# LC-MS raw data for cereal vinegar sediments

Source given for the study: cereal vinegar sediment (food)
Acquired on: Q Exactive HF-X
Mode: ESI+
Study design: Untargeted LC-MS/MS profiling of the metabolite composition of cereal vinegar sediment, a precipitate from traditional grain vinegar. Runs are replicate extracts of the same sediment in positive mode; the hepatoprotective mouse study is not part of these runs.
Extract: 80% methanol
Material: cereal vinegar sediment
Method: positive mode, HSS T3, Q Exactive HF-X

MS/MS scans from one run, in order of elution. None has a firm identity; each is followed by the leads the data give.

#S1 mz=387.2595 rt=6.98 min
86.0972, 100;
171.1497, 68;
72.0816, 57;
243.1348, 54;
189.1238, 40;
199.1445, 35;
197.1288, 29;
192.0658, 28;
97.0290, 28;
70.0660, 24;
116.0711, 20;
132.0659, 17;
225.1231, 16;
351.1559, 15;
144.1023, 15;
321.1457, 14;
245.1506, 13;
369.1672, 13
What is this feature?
Low-mass fragments fit 171.1497 C9H19N2O+, 144.1023 C7H14NO2+, 132.0659 C5H10NO3+, 116.0711 C5H10NO2+, 97.0290 C5H5O2+, 86.0972 C5H12N+, 72.0816 C4H10N+, 70.0660 C4H8N+. Formula candidates: C18H35N4O5+ (score 0.24, explains 85%). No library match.

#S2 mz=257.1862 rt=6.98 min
257.1860, 100 precursor;
98.0971, 97 C6H12N+;
121.0653, 70 C8H9O+;
239.1124, 39;
185.1289, 21 C9H17N2O2+;
137.1079, 20 C8H13N2+;
86.0972, 19 C5H12N+;
183.0486, 17;
111.0448, 13 C6H7O2+;
173.0716, 12;
144.1024, 12 C7H14NO2+;
163.1234, 10 C10H15N2+;
212.1289, 9 C11H18NO3+;
70.0659, 9 C4H8N+;
182.0452, 8;
211.1441, 8 C11H19N2O2+;
128.1074, 8 C7H14NO+;
166.0868, 7
Annotation?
Likely formula C13H24N2O3 ([M+H]+, ion C13H25N2O3+).

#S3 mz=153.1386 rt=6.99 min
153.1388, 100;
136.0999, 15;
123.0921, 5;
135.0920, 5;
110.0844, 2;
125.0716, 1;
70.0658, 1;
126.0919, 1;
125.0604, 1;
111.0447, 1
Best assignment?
Composition C9H17N2+; not identified further.

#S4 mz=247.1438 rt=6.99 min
86.0971, 100 C5H12N+;
247.1455, 64 precursor;
87.1004, 41;
160.0999, 21 C10H12N2+•;
88.1036, 11;
111.0922, 4;
69.0706, 4;
137.0601, 3;
70.0659, 3;
229.1345, 3;
72.0816, 3;
230.1405, 3;
230.0819, 2;
137.1078, 2;
202.0870, 2;
220.0969, 2
Annotation?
Tentative composition C14H19N2O2+. May be an in-source fragment.

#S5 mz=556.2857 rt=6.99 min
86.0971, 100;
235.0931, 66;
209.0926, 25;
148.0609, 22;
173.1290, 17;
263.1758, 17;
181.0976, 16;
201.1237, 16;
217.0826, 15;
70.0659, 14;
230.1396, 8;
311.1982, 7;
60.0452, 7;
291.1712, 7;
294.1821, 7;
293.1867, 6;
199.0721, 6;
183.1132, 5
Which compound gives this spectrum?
Low-mass fragments fit 173.1290 C8H17N2O2+, 148.0609 C5H10NO4+, 86.0971 C5H12N+, 70.0659 C4H8N+. Formula candidates: C26H42N3O10+ (score 0.10, explains 97%). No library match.

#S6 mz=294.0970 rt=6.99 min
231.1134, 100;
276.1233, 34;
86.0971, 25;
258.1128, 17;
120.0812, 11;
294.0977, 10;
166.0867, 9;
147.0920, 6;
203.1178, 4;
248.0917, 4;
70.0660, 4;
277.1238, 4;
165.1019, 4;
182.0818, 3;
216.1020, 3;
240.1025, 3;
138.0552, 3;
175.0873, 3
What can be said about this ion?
Tentative composition C14H16NO6+. This ion alone may not settle the call. Some main peaks are unassigned, so the spectrum may be mixed.

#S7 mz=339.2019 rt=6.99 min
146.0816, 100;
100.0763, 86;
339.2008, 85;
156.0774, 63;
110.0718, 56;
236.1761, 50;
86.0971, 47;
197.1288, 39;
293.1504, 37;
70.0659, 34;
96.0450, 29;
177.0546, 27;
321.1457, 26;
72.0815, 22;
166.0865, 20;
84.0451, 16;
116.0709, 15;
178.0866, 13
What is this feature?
Low-mass fragments fit 156.0774 C6H10N3O2+, 146.0816 C6H12NO3+, 116.0709 C5H10NO2+, 110.0718 C5H8N3+, 100.0763 C5H10NO+, 96.0450 C5H6NO+, 86.0971 C5H12N+, 84.0451 C4H6NO+, 72.0815 C4H10N+, 70.0659 C4H8N+. Formula candidates: C16H27N4O4+ (score 0.10, explains 96%). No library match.

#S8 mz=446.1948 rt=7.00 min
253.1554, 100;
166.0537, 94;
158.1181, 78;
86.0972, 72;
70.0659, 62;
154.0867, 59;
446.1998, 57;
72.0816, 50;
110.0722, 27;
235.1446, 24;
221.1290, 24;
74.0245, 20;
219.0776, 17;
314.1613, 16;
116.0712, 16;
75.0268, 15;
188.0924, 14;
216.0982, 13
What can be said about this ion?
Low-mass fragments fit 158.1181 C8H16NO2+, 154.0867 C8H12NO2+, 116.0712 C5H10NO2+, 110.0722 C5H8N3+, 86.0972 C5H12N+, 74.0245 C2H4NO2+, 72.0816 C4H10N+, 70.0659 C4H8N+. Formula candidates: C19H32N3O7S+ (score 0.35, explains 94%). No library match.

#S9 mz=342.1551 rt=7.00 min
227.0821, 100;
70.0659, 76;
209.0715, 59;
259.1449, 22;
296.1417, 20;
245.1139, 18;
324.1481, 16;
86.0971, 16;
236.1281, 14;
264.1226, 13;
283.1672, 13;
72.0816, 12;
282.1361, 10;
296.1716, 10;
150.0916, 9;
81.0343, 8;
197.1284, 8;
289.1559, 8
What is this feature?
Tentative composition C16H24NO7+. This ion alone may not settle the call.

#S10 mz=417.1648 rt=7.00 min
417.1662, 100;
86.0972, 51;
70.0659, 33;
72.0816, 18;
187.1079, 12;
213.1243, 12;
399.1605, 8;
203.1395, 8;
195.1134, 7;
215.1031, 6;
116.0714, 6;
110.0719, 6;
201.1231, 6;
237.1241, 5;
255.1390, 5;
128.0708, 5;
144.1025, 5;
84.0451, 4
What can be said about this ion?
Low-mass fragments fit 144.1025 C7H14NO2+, 128.0708 C6H10NO2+, 116.0714 C5H10NO2+, 110.0719 C5H8N3+, 86.0972 C5H12N+, 84.0451 C4H6NO+, 72.0816 C4H10N+, 70.0659 C4H8N+. No formula scored well. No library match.

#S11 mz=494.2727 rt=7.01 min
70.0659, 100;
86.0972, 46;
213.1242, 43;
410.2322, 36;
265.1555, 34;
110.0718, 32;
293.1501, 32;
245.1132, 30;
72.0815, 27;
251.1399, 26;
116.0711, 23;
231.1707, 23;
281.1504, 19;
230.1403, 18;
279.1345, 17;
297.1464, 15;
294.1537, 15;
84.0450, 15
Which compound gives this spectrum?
Low-mass fragments fit 116.0711 C5H10NO2+, 110.0718 C5H8N3+, 86.0972 C5H12N+, 84.0450 C4H6NO+, 72.0815 C4H10N+, 70.0659 C4H8N+. No formula scored well. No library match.

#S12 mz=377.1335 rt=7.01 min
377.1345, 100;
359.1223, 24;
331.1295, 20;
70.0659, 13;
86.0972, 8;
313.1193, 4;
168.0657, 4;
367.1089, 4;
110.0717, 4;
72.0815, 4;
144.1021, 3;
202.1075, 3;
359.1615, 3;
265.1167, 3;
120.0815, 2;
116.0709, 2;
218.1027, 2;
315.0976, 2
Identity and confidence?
Losses from the precursor: CH2O2 to 331.1295, CH2O2 + H2O to 313.1193. Low-mass fragments fit 144.1021 C7H14NO2+, 120.0815 C8H10N+, 116.0709 C5H10NO2+, 110.0717 C5H8N3+, 86.0972 C5H12N+, 72.0815 C4H10N+, 70.0659 C4H8N+. No formula scored well. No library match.

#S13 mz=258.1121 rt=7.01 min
111.0446, 100 C6H7O2+;
258.1130, 82 precursor;
126.0918, 49 C7H12NO+;
148.0760, 42 C9H10NO+;
121.0653, 40 C8H9O+;
122.0686, 38;
157.0611, 23;
83.0498, 13 C5H7O+;
137.1077, 12;
213.1237, 11;
86.0971, 11;
144.1023, 11;
84.0815, 11 C5H10N+;
212.1273, 11;
138.1113, 10;
241.0969, 10;
173.0713, 9;
189.1238, 9
What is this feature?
Composition C15H16NO3+; not identified further. This scan alone may not settle the call.

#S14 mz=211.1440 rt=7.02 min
211.1443, 100 precursor;
165.1026, 18 C9H13N2O+;
123.0921, 12 C7H11N2+;
70.0659, 9 C4H8N+;
168.0498, 9;
86.0971, 5 C5H12N+;
111.0922, 4 C6H11N2+;
193.0976, 4;
141.1025, 3 C7H13N2O+;
183.1497, 3 C10H19N2O+;
113.0351, 2 C4H5N2O2+;
169.0977, 2 C8H13N2O2+;
159.0444, 2;
194.0818, 2;
194.1178, 1 C11H16NO2+;
147.0919, 1 C9H11N2+;
151.0972, 1;
183.0810, 1
What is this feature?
Likely formula C11H18N2O2 ([M+H]+, ion C11H19N2O2+).

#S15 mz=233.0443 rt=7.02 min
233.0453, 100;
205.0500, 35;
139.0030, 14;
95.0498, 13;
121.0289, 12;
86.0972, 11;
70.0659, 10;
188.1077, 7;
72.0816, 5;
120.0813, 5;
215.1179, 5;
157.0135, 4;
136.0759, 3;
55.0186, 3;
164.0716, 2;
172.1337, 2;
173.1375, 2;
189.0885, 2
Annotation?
Losses from the precursor: CO to 205.0500. Low-mass fragments fit 95.0498 C6H7O+, 72.0816 C4H10N+, 70.0659 C4H8N+, 55.0186 C3H3O+. No formula scored well. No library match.

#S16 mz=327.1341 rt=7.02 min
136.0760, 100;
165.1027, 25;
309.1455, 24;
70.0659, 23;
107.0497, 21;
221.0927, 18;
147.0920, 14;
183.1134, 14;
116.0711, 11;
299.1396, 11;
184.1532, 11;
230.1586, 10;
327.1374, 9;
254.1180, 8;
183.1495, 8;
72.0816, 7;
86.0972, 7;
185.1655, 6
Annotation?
Losses from the precursor: CO to 299.1396. Formula candidates: C18H19N2O4+ (score 0.52, explains 68%). If right, neutral C18H18N2O4, [M+H]+. If C18H19N2O4+: main product ions: 299.1396 C17H19N2O3+, 254.1180 C16H16NO2+, 221.0927 C11H13N2O3+, 165.1027 C9H13N2O+, 147.0920 C9H11N2+, 136.0760 C8H10NO+, 116.0711 C5H10NO2+, 107.0497 C7H7O+, 86.0972 C5H12N+, 72.0816 C4H10N+, 70.0659 C4H8N+. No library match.

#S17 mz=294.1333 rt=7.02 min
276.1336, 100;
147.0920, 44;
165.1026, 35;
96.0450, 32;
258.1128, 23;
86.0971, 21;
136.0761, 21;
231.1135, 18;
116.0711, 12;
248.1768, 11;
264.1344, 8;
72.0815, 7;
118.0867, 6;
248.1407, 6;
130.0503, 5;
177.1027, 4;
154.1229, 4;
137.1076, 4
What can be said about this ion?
Tentative composition C15H20NO5+. This ion alone may not settle the call.

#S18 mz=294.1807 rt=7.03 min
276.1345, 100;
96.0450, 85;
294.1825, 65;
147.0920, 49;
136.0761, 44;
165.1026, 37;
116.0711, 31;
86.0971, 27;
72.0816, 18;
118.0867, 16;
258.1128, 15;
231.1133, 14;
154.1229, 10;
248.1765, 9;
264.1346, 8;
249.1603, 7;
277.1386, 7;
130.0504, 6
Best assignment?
Low-mass fragments fit 165.1026 C9H13N2O+, 154.1229 C9H16NO+, 147.0920 C9H11N2+, 136.0761 C8H10NO+, 130.0504 C5H8NO3+, 118.0867 C5H12NO2+, 116.0711 C5H10NO2+, 96.0450 C5H6NO+, 86.0971 C5H12N+, 72.0816 C4H10N+. No formula scored well. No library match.

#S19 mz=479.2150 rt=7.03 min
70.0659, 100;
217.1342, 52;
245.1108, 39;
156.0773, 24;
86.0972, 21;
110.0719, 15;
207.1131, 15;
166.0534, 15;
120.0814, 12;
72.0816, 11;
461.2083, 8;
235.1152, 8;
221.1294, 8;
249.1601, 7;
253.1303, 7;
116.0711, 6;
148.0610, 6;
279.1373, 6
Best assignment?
Low-mass fragments fit 156.0773 C6H10N3O2+, 148.0610 C5H10NO4+, 120.0814 C8H10N+, 116.0711 C5H10NO2+, 110.0719 C5H8N3+, 86.0972 C5H12N+, 72.0816 C4H10N+, 70.0659 C4H8N+. No formula scored well. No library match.

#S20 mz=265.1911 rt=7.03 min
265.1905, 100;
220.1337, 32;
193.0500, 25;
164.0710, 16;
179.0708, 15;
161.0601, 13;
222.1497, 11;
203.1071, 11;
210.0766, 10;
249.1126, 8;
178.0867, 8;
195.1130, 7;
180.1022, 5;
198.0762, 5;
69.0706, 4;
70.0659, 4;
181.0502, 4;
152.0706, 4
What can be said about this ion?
Losses from the precursor: C2H7N to 220.1337. Low-mass fragments fit 70.0659 C4H8N+, 69.0706 C5H9+. No formula scored well. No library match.

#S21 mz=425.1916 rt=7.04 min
213.1239, 100 C10H17N2O3+;
70.0659, 46 C4H8N+;
341.1504, 40 C19H21N2O4+;
425.1938, 37 precursor;
389.1723, 23 C20H25N2O6+;
116.0711, 22 C5H10NO2+;
86.0971, 15 C5H12N+;
264.1235, 14 C14H18NO4+;
263.1399, 14 C14H19N2O3+;
72.0815, 11 C4H10N+;
185.1657, 9 C10H21N2O+;
156.0773, 9;
110.0719, 8;
407.1863, 7;
120.0812, 6 C8H10N+;
84.0451, 5 C4H6NO+;
81.0343, 5 C5H5O+;
197.1283, 5
Annotation?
Tentative composition C20H29N2O8+. This spectrum alone may not be enough to confirm it.

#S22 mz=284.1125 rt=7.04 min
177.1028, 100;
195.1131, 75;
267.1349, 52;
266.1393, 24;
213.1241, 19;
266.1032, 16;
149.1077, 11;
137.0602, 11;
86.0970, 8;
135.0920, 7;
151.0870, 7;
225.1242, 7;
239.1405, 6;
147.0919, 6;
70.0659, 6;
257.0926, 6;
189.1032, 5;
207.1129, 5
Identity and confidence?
Tentative composition C13H18NO6+. This ion alone may not settle the call. Some main peaks are unassigned, so the spectrum may be mixed.

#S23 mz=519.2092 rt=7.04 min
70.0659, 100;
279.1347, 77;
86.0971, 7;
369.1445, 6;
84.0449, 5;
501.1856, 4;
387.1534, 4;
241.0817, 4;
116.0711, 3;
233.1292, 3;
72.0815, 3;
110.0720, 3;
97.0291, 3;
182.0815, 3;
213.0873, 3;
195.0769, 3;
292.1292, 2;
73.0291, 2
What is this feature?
Low-mass fragments fit 86.0971 C5H12N+, 70.0659 C4H8N+. No formula scored well. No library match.

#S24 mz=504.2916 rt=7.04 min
70.0659, 100 C4H8N+;
325.2132, 95 C17H29N2O4+;
277.1918, 94 C16H25N2O2+;
230.1396, 86 C11H20NO4+;
305.1863, 62;
86.0972, 54 C5H12N+;
248.1499, 47 C11H22NO5+;
212.1284, 45 C11H18NO3+;
116.0712, 38 C5H10NO2+;
72.0815, 33 C4H10N+;
110.0718, 32 C5H8N3+;
343.2229, 25;
307.2026, 24 C17H27N2O3+;
486.1421, 18;
156.0772, 18 C6H10N3O2+;
353.2070, 16;
84.0451, 13 C4H6NO+;
335.1960, 13
Identity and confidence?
Likely formula C23H41N3O9 ([M+H]+, ion C23H42N3O9+).

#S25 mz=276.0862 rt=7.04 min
170.0605, 100 C11H8NO+;
276.0875, 85 precursor;
248.0923, 56 C13H14NO4+;
147.0922, 32;
258.1127, 17;
188.0708, 15 C11H10NO2+;
70.0659, 12 C4H8N+;
86.0972, 12;
230.0812, 12 C13H12NO3+;
230.1405, 11;
258.0766, 8 C14H12NO4+;
216.1595, 8;
186.0920, 8 C12H12NO+;
231.1133, 8;
120.0813, 7 C8H10N+;
84.0816, 7;
259.1090, 7;
216.1019, 6
Which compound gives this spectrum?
Tentative composition C14H14NO5+.
